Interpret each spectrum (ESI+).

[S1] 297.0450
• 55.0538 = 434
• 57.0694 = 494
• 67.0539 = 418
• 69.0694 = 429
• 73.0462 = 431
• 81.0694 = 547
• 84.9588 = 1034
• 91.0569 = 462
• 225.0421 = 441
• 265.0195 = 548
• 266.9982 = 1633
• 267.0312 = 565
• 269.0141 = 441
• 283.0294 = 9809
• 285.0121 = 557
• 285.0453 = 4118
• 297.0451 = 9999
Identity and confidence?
Fragments with one fitting formula: 81.0694 C6H9+, 57.0694 C4H9+. Formula candidates: C10H9N4O7+ (58% of fragment height). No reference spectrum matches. Elutes at 549 s.

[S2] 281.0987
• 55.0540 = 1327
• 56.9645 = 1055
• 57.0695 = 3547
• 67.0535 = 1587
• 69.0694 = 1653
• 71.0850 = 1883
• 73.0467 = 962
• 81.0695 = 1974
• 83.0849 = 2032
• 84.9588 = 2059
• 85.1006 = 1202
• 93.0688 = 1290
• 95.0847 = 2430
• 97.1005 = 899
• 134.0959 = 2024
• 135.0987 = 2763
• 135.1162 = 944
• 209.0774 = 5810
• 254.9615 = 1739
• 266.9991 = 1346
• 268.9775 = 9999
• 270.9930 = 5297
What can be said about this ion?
Probably not a sample metabolite as such: calcium adduct ion, CaC12H21N2OS+. This scan alone may not settle the call. (p = 0.82). Elutes at 549 s.

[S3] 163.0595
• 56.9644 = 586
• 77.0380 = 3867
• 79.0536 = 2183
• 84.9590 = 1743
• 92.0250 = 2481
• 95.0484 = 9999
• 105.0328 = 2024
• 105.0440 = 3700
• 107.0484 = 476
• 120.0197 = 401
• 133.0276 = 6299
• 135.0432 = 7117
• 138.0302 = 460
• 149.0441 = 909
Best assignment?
Ion formula C6H11O5+; adduct and structure open. This ion alone may not settle the call. Elutes at 549 s.

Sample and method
MS platform: Orbitrap Fusion Lumos
Method: C18 HSS T3, positive mode
Run type: blank
Title: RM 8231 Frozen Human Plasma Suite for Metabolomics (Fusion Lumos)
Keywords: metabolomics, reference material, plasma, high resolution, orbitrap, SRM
